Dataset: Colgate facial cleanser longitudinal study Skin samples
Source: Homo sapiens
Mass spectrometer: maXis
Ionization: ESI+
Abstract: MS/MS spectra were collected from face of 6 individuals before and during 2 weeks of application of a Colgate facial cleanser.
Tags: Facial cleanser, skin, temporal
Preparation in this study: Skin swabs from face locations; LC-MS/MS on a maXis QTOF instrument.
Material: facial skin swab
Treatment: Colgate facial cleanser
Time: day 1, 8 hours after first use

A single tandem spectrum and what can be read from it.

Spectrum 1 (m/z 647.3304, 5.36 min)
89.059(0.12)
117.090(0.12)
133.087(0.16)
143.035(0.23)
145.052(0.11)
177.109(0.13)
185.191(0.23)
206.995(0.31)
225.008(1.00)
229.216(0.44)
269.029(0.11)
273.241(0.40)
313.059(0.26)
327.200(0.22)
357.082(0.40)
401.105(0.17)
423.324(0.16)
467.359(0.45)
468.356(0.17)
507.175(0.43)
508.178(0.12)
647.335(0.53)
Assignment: Small ions: 89.059 C4H9O2+.
